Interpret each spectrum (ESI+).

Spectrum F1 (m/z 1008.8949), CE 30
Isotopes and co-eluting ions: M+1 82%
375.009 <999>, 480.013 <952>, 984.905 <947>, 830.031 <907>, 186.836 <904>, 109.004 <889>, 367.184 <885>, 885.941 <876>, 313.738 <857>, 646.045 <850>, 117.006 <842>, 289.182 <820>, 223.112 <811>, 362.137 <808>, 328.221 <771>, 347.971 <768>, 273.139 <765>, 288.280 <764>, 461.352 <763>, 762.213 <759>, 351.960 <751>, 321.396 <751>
Ion formula probably C65H118NO6+. Much of the strong signal is not assigned to this ion. It comes off at 1263 s.

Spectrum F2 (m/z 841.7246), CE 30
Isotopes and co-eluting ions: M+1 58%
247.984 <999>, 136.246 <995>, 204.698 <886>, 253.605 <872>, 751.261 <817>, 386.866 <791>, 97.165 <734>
Ion formula C52H98NaO6+; adduct and structure open. This ion alone may not settle the call. Much of the strong signal is not assigned to this ion. It comes off at 1263 s.

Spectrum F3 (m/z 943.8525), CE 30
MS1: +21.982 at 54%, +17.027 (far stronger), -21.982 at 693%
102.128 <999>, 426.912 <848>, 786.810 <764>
Ion formula probably C60H112NO6+. What was isolated is the M+1 isotope of that ion. It comes off at 1264 s.

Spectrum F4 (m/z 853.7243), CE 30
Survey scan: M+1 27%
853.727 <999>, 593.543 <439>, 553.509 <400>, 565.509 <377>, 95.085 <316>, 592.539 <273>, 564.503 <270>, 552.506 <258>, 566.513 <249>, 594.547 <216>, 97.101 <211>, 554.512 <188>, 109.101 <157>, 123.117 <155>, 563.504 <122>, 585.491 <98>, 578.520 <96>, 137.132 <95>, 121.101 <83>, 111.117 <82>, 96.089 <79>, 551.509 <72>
Ion formula probably C53H98NaO6+. It comes off at 1264 s.

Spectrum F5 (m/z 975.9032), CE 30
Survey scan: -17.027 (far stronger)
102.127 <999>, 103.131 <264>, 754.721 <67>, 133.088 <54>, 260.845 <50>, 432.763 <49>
Ion formula probably C61H119N2O6+. This ion alone may not settle the call. (p = 0.86). It comes off at 1264 s.
Assigned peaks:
  102.127 = C6H16N+

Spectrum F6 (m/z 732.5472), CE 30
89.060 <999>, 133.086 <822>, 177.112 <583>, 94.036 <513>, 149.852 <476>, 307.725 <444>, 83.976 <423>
Likely formula C36H74O13 ([M+NH4]+, ion C36H78NO13+). (p = 0.75). It comes off at 1264 s.
Assigned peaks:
  89.060 = C4H9O2+
  133.086 = C6H13O3+
  177.112 = C8H17O4+
Candidates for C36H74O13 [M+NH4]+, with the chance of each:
  CCCCCCCCCCCCOCCOCCOCCOCCOCCOCCOCCOCCOCCOCCOCCOCCO 43%
  CCCCCCCOCCOCCOCCOCCOCCOCCOCCOCCOCCOCCOCCOCCOCCCCC 5%
  other 52%

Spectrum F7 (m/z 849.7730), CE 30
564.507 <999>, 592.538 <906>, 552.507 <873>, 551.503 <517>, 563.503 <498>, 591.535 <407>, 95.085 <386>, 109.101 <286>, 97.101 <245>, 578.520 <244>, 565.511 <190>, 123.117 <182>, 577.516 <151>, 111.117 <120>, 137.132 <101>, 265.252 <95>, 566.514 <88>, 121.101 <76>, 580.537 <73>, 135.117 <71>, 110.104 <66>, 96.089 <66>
Ion formula C53H102NO6+; adduct and structure open. What was isolated is the M+1 isotope of that ion. It comes off at 1264 s.

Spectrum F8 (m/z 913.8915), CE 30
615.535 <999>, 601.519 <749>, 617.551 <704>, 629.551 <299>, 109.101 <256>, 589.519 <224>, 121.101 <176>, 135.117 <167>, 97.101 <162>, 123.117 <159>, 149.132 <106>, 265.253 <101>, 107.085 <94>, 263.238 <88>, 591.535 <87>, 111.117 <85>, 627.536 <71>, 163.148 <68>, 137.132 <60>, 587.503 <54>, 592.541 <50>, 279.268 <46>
By mass alone: 163.148 C12H19+, 149.132 C11H17+, 137.132 C10H17+, 135.117 C10H15+, 123.117 C9H15+, 121.101 C9H13+, 111.117 C8H15+, 109.101 C8H13+, 107.085 C8H11+, 97.101 C7H13+. No formula scored well. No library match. The spectrum may be mixed. It comes off at 1264 s.

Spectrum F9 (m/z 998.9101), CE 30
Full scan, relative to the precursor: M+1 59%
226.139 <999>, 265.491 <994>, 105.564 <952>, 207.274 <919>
Ion formula probably C64H120NO6+. A better scan would help confirm this. Much of the strong signal is not assigned to this ion. It comes off at 1265 s.

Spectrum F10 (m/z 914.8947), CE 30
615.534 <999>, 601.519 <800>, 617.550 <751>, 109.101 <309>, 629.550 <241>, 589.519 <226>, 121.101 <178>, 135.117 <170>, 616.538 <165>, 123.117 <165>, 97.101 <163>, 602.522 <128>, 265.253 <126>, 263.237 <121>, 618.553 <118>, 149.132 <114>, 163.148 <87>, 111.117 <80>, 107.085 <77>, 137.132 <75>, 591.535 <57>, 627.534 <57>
By mass alone: 163.148 C12H19+, 149.132 C11H17+, 137.132 C10H17+, 135.117 C10H15+, 123.117 C9H15+, 121.101 C9H13+, 111.117 C8H15+, 109.101 C8H13+, 107.085 C8H11+, 97.101 C7H13+. No formula scored well. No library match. It comes off at 1265 s.

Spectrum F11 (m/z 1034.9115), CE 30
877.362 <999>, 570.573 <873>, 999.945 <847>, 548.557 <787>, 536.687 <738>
Ion formula probably C67H120NO6+. A better scan would help confirm this. Much of the strong signal is not assigned to this ion. It comes off at 1265 s.

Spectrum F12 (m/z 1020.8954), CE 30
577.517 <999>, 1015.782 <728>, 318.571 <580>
Ion formula probably C66H118NO6+. A better scan would help confirm this. Much of the strong signal is not assigned to this ion. It comes off at 1265 s.

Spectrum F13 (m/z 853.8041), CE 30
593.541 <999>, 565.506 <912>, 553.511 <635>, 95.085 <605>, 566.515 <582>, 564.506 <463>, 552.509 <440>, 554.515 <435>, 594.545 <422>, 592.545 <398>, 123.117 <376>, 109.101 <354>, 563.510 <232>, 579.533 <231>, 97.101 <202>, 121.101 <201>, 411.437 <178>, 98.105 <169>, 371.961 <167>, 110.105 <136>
By mass alone: 121.101 C9H13+, 109.101 C8H13+, 97.101 C7H13+, 95.085 C7H11+. No formula scored well. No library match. It comes off at 1265 s.

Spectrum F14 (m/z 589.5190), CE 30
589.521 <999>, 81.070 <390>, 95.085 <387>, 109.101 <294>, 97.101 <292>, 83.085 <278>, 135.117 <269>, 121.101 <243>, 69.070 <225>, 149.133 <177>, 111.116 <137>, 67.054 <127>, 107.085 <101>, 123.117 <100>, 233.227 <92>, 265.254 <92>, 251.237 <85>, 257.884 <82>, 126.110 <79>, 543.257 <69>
Ion formula probably C38H69O4+. (p = 0.89). It comes off at 1265 s.
Assigned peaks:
  67.054 = C5H7+
  69.070 = C5H9+
  81.070 = C6H9+
  83.085 = C6H11+
  95.085 = C7H11+
  97.101 = C7H13+
  107.085 = C8H11+
  109.101 = C8H13+
  111.116 = C8H15+
  121.101 = C9H13+
  123.117 = C9H15+
  135.117 = C10H15+
  149.133 = C11H17+
  233.227 = C17H29+
  251.237 = C17H31O+
  589.521 = C38H69O4+ (precursor)

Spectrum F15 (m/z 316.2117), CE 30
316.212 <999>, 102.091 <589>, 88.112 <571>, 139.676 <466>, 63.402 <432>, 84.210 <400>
Ion formula probably C16H30NO5+. A better scan would help confirm this. It comes off at 1265 s.

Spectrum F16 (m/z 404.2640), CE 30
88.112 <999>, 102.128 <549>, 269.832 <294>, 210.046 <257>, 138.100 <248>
Ion formula probably C20H38NO7+. A better scan would help confirm this. (p = 0.88). It comes off at 1265 s.
Assigned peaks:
  88.112 = C5H14N+
  102.128 = C6H16N+

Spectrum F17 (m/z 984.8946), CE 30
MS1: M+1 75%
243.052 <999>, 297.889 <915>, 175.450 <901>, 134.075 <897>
Ion formula probably C63H118NO6+. Much of the strong signal is not assigned to this ion. It comes off at 1266 s.

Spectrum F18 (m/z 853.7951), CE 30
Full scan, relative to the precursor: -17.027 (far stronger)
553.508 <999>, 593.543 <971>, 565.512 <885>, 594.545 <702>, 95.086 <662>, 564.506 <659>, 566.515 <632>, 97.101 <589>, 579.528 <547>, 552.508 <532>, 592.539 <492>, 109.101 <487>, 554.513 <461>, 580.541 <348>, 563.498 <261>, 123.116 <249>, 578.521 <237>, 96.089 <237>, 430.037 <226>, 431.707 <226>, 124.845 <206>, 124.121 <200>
Ion formula probably C52H105N2O6+. This ion alone may not settle the call. It comes off at 1266 s.

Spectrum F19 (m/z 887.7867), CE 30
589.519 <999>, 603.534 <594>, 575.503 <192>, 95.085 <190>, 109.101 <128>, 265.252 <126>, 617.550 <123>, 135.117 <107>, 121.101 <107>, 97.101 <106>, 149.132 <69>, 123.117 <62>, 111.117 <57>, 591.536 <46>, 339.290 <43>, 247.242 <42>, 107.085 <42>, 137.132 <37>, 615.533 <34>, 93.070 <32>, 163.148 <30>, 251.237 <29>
Ion formula probably C56H104NO6+. It comes off at 1266 s.

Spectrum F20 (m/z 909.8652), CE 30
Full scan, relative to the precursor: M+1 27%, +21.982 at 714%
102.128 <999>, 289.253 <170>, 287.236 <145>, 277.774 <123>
Ion formula C57H114NO6+; adduct and structure open. What was isolated is the M+1 isotope of that ion. (p = 0.97). It comes off at 1266 s.

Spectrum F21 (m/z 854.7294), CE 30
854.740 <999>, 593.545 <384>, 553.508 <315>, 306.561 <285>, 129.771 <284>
Ion formula probably C53H98NaO6+. What was isolated is the M+1 isotope of that ion. It comes off at 1266 s.

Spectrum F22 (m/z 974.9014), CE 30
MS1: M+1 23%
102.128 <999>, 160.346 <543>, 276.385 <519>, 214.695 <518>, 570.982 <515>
Ion formula probably C62H118NO6+. What was isolated is the M+2 isotope of that ion. It comes off at 1266 s.

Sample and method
Organism: Caenorhabditis elegans
MS platform: Thermo Orbitrap ID-X Tribrid
Sample metadata: medium: NGM plates with OP50, 51 mM NaCl; time: day 1 adult; genotype: osm-8(dr170) mutant; method: positive mode lipidomics, C18; material: whole worms (day 1 adults); chromatography: Reversed phase; Thermo Accucore Vanquish C18+ UHPLC (100 x 2.1mm, 1.5um)
Project: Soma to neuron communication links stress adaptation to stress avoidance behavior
